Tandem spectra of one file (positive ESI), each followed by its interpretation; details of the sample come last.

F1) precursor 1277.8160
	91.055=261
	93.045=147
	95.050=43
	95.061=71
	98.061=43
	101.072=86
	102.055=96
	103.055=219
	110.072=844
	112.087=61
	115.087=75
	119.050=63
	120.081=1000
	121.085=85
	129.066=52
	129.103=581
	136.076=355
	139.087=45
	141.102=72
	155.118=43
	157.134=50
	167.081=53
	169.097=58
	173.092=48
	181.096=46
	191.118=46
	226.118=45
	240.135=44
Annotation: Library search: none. Formula: undetermined. Low-mass fragments fit 129.066 C5H9N2O2+, 120.081 C8H10N+, 115.087 C5H11N2O+, 112.087 C5H10N3+, 110.072 C5H8N3+, 103.055 C8H7+, 102.055 C4H8NO2+, 101.072 C4H9N2O+, 95.061 C5H7N2+, 93.045 C5H5N2+, 91.055 C7H7+. Often a marker: 120.081 (phenylalanine immonium), 110.072 (histidine immonium), 91.055 (benzyl or tropylium); isomers are possible. RT = 361 s

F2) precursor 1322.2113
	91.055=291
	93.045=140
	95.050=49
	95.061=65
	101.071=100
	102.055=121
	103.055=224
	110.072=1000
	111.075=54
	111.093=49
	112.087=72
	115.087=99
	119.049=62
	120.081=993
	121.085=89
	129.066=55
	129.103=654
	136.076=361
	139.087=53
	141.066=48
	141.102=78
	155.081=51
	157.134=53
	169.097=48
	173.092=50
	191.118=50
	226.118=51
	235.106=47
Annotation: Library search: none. Formula: undetermined. Low-mass fragments fit 129.066 C5H9N2O2+, 120.081 C8H10N+, 115.087 C5H11N2O+, 112.087 C5H10N3+, 110.072 C5H8N3+, 103.055 C8H7+, 102.055 C4H8NO2+, 101.071 C4H9N2O+, 95.061 C5H7N2+, 93.045 C5H5N2+, 91.055 C7H7+. Often a marker: 120.081 (phenylalanine immonium), 110.072 (histidine immonium), 91.055 (benzyl or tropylium); isomers are possible. RT = 361 s

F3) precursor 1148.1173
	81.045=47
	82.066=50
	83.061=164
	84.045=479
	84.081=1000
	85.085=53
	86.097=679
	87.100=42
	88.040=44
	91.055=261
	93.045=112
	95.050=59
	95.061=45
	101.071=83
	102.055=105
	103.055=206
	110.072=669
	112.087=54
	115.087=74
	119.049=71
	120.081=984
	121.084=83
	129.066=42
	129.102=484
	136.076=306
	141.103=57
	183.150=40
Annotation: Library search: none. Formula: undetermined. Low-mass fragments fit 120.081 C8H10N+, 115.087 C5H11N2O+, 112.087 C5H10N3+, 110.072 C5H8N3+, 103.055 C8H7+, 102.055 C4H8NO2+, 101.071 C4H9N2O+, 95.050 C6H7O+, 93.045 C5H5N2+, 91.055 C7H7+, 86.097 C5H12N+, 84.081 C5H10N+, 84.045 C4H6NO+, 83.061 C4H7N2+. Often a marker: 120.081 (phenylalanine immonium), 110.072 (histidine immonium), 91.055 (benzyl or tropylium); isomers are possible. RT = 361 s

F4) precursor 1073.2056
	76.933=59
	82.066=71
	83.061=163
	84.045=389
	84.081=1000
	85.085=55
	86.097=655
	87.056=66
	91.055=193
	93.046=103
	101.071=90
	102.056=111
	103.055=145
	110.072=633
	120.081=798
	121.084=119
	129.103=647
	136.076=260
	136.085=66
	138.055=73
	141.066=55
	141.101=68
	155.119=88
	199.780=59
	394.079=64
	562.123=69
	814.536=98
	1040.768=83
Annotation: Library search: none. Formula: undetermined. Low-mass fragments fit 155.119 C8H15N2O+, 141.066 C6H9N2O2+, 120.081 C8H10N+, 110.072 C5H8N3+, 103.055 C8H7+, 102.056 C4H8NO2+, 101.071 C4H9N2O+, 93.046 C5H5N2+, 91.055 C7H7+, 87.056 C3H7N2O+, 86.097 C5H12N+, 84.081 C5H10N+, 84.045 C4H6NO+, 83.061 C4H7N2+, 82.066 C5H8N+. Often a marker: 120.081 (phenylalanine immonium), 110.072 (histidine immonium), 91.055 (benzyl or tropylium); isomers are possible. RT = 365 s

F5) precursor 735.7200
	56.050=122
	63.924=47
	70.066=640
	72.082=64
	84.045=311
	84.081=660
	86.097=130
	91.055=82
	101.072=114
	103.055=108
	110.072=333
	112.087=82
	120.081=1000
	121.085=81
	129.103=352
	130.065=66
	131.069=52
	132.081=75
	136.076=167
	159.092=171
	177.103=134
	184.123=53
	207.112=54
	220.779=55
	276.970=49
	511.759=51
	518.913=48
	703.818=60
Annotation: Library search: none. Formula: undetermined. Low-mass fragments fit 159.092 C10H11N2+, 132.081 C9H10N+, 130.065 C9H8N+, 120.081 C8H10N+, 112.087 C5H10N3+, 110.072 C5H8N3+, 103.055 C8H7+, 101.072 C4H9N2O+, 91.055 C7H7+, 86.097 C5H12N+, 84.081 C5H10N+, 84.045 C4H6NO+, 72.082 C4H10N+, 70.066 C4H8N+, 56.050 C3H6N+. Often a marker: 159.092 (tryptophan immonium), 120.081 (phenylalanine immonium), 110.072 (histidine immonium); isomers are possible. RT = 371 s

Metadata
Sample origin: Mus musculus
Instrument: Q Exactive Plus
Preparation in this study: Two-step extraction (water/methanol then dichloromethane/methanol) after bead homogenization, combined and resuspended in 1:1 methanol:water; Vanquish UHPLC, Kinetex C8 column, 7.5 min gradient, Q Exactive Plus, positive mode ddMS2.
Material: plasma
Treatment: influenza A virus infection
Method: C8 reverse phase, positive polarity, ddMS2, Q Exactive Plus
Health: influenza
Latitude and longitude as deposited: 35.19 N, 97.44 W
Extract: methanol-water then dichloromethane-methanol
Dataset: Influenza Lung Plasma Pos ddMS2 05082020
